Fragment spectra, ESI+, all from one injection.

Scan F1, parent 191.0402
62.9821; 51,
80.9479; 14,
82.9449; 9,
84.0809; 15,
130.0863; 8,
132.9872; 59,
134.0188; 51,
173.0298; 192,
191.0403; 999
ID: Neutral losses: H2O to 173.0298. Observed at 0.3 min.

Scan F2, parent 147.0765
58.9955; 49,
74.0239; 42 C2H4NO2+ loss of C3H7NO,
84.0445; 999 C4H6NO+ loss of CH5NO2,
84.0809; 311,
85.0108; 68,
86.9900; 53,
101.0710; 59 C4H9N2O+ loss of CH2O2,
102.0372; 59,
102.0550; 56 C4H8NO2+ loss of CH3NO,
103.0131; 251 C2H3N2O3+ loss of C3H8,
130.0499; 791 C5H8NO3+ loss of NH3,
130.0862; 117,
131.0162; 56,
147.0764; 46 precursor
ID: [M+H]+ of C5H10N2O3, probably Glutamine, NC(=O)CCC(N)C(=O)O. Observed at 0.3 min.
Structure candidates for C5H10N2O3 [M+H]+, most likely first: Glutamine, NC(=O)CCC(N)C(=O)O: 0.87; none of these: 0.13

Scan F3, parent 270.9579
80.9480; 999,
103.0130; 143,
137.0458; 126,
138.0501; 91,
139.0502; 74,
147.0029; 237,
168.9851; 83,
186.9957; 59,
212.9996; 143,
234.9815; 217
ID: Likely inorganic or metal-containing ion. A better scan would help confirm this. Observed at 0.3 min.

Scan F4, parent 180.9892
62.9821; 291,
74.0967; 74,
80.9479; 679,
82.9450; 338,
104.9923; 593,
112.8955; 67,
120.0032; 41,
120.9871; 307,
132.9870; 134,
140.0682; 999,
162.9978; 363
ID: Likely inorganic or metal-containing ion. A better scan would help confirm this. Observed at 0.2 min.

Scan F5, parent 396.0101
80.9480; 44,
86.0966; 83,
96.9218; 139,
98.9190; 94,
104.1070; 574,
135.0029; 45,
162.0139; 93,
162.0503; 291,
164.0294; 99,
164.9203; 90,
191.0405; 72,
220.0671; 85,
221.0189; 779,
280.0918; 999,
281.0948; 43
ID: By mass alone: 104.1070 C5H14NO+, 86.0966 C5H12N+. Often a marker: 104.1070 (choline); isomers are possible. Observed at 0.3 min.

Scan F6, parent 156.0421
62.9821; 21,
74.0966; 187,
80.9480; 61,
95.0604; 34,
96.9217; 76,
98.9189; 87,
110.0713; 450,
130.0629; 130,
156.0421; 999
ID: Likely inorganic or metal-containing ion. A better scan would help confirm this. Observed at 0.2 min.

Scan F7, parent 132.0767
86.0965; 398,
90.0549; 999 C3H8NO2+ loss of CH2N2,
132.0767; 607 precursor
ID: [M+H]+ of C4H9N3O2, probably Creatine, CN(CC(=O)O)C(=N)N. Class: Carboxylic acids and derivatives. Observed at 0.3 min.
Structure candidates for C4H9N3O2 [M+H]+, most likely first: Creatine, CN(CC(=O)O)C(=N)N: 0.89; none of these: 0.11

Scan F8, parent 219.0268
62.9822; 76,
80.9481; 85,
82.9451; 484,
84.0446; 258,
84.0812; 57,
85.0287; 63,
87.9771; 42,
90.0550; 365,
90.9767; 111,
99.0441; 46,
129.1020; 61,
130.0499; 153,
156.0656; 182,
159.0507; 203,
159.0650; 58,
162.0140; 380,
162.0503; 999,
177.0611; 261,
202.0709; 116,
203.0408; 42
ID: By mass alone: 130.0499 C5H8NO3+, 90.0550 C3H8NO2+, 85.0287 C4H5O2+, 84.0446 C4H6NO+. Often a marker: 84.0446 (glutamate or glutamine fragment); isomers are possible. Observed at 0.3 min.

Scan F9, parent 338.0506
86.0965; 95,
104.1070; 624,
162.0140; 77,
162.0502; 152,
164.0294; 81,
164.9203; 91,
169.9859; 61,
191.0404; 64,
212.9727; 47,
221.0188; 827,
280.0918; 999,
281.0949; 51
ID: By mass alone: 104.1070 C5H14NO+, 86.0965 C5H12N+. Often a marker: 104.1070 (choline); isomers are possible. Observed at 0.3 min.

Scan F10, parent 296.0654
80.9480; 98,
86.0965; 140 C5H12N+,
104.1070; 999 C5H14NO+ choline,
112.8958; 50,
120.0034; 61,
120.9874; 58,
134.0189; 50,
162.9979; 68,
169.9859; 263,
176.0294; 61,
180.8942; 55,
181.0083; 156,
236.9926; 302 C5H11KO6P+ (piece *CCOP(=O)([O-])OCC(O)CO),
296.0657; 330 precursor
ID: [M+K]+ of C8H20NO6P, probably Glycero-3-phosphocholine, C[N+](C)(C)CCOP(=O)([O-])OCC(O)CO. Observed at 0.3 min.
Structure candidates for C8H20NO6P [M+K]+, most likely first: Glycero-3-phosphocholine, C[N+](C)(C)CCOP(=O)([O-])OCC(O)CO: 0.81; none of these: 0.19

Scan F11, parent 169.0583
109.0760; 93,
124.0370; 64 C4H7NNaO2+ loss of CH3NO,
124.0870; 433,
128.0194; 43,
147.0251; 42,
151.0479; 999 C5H8N2NaO2+ loss of H2O,
152.0320; 406 C5H7NNaO3+ loss of NH3,
169.0586; 135 precursor
ID: [M+Na]+ of C5H10N2O3, probably Glutamine, NC(=O)CCC(N)C(=O)O. Class: Carboxylic acids and derivatives. Observed at 0.3 min.
Structure candidates for C5H10N2O3 [M+Na]+, most likely first: Glutamine, NC(=O)CCC(N)C(=O)O: 0.82; none of these: 0.18

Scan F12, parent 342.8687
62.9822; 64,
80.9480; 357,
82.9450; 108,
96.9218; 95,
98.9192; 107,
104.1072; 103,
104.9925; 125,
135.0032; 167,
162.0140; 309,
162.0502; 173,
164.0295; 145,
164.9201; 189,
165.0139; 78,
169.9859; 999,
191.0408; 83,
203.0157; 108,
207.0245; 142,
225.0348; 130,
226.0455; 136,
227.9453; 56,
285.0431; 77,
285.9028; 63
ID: Likely inorganic or metal-containing ion. A better scan would help confirm this. Observed at 0.3 min.

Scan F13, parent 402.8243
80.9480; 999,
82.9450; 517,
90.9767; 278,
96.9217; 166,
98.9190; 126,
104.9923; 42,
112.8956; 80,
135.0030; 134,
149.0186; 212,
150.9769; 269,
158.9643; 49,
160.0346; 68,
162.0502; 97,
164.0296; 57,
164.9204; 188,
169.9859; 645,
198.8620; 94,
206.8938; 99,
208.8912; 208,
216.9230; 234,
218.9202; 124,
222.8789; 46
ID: Likely inorganic or metal-containing ion. Observed at 0.3 min.

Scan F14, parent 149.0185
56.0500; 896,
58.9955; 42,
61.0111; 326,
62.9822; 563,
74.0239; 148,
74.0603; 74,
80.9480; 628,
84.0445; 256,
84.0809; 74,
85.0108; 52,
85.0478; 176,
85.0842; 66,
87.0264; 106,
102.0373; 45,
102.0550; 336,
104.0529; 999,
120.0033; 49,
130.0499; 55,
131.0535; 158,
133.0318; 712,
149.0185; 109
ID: By mass alone: 74.0239 C2H4NO2+. Observed at 0.3 min.

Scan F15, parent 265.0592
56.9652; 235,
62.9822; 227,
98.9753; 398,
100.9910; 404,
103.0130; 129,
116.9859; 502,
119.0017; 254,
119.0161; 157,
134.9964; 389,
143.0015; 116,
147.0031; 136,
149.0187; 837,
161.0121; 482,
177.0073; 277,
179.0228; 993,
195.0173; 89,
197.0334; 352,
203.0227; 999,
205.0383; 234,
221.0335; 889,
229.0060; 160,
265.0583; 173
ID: Reads as calcium adduct ion (CaC8H17O7+). Observed at 0.4 min.

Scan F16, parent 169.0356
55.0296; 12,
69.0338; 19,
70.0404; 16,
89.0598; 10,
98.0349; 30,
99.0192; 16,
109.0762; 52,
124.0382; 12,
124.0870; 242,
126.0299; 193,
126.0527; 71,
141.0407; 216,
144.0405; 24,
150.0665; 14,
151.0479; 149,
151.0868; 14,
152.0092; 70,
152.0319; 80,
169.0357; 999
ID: [M+H]+ of C5H4N4O3, probably Uric acid, O=c1[nH]c(=O)c2[nH]c(O)nc2[nH]1. Observed at 0.4 min.

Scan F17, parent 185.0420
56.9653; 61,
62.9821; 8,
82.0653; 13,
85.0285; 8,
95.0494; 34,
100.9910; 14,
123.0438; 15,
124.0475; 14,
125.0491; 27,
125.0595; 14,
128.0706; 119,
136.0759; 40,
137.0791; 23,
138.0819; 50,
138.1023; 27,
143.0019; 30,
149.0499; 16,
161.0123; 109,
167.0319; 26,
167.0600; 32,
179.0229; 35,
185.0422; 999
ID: Tentative composition C6H10NaO5+. A better scan would help confirm this. Observed at 0.4 min.

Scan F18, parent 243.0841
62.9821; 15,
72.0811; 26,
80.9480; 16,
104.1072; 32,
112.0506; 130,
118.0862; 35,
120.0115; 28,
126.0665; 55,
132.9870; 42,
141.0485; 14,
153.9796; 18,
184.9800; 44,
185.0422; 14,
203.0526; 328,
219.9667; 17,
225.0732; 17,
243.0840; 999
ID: By mass alone: 112.0506 C4H6N3O+, 72.0811 C4H10N+. Ranked ion formulas (unconfirmed): C7H11N6O4+ (51% of fragment height). Observed at 0.3 min.

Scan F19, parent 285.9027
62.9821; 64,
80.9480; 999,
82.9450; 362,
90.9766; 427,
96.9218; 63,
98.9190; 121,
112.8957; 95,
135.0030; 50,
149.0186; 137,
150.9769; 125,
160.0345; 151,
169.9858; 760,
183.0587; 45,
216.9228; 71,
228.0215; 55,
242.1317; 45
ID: Likely inorganic or metal-containing ion. Observed at 0.3 min.

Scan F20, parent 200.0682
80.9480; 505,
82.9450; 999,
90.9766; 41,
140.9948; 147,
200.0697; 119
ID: Ion formula C7H15KNO3+; adduct and structure open. Another ion of the same compound would help confirm this. Some main peaks are unassigned, so the spectrum may be mixed. Observed at 0.3 min.

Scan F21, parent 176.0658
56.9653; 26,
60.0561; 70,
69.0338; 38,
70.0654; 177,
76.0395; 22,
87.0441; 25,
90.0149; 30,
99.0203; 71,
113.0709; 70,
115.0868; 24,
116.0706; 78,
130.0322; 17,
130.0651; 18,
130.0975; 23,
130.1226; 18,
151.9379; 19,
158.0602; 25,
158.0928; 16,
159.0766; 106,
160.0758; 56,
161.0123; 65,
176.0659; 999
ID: By mass alone: 113.0709 C5H9N2O+, 76.0395 C2H6NO2+. Observed at 0.4 min.

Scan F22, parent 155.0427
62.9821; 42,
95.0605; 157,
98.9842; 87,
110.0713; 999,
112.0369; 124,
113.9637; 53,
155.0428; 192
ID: Ion formula C4H8N2NaO3+; adduct and structure open. Some main peaks are unassigned, so the spectrum may be mixed. Observed at 0.3 min.
